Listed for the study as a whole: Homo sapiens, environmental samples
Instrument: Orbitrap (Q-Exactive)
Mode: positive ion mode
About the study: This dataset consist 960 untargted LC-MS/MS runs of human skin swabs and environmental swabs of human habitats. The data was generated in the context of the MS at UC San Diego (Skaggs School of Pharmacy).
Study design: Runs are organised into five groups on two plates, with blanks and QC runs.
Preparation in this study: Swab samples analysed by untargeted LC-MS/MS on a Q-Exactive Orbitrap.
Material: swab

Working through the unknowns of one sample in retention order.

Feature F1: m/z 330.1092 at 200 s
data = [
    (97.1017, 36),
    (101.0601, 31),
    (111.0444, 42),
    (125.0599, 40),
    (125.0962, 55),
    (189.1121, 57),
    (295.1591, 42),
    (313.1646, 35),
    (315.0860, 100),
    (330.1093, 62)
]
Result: Fragments with one fitting formula: 125.0599 C7H9O2+, 111.0444 C6H7O2+, 101.0601 C5H9O2+, 97.1017 C7H13+. Ranked ion formulas (unconfirmed): C14H21NO6P+ (80% of fragment height). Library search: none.

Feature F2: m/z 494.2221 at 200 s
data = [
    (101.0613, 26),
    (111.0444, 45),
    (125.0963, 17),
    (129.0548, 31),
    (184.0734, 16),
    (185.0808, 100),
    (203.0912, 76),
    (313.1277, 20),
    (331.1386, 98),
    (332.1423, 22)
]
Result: Tentatively O=C(O)CCCCC(=O)OCC(COC(=O)CCCCC(=O)O)OC(=O)CCCCC(=O)O (C21H32O12, [M+NH4]+). Confidence 0.66.
Structure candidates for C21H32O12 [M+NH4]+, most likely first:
- O=C(O)CCCCC(=O)OCC(COC(=O)CCCCC(=O)O)OC(=O)CCCCC(=O)O, p=66%
- not listed, p=34%
Annotated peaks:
- 111.0444 C6H7O2+
- 129.0548 C6H9O3+
- 184.0734 C9H12O4+•
- 185.0808 C9H13O4+
- 203.0912 C9H15O5+
- 313.1277 C15H21O7+
- 331.1386 C15H23O8+

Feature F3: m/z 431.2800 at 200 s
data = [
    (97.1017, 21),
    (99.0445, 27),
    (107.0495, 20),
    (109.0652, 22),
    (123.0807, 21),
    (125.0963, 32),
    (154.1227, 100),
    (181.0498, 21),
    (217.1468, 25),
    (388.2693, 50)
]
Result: Fragments with one fitting formula: 109.0652 C7H9O+, 107.0495 C7H7O+, 99.0445 C5H7O2+, 97.1017 C7H13+. No confident formula. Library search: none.
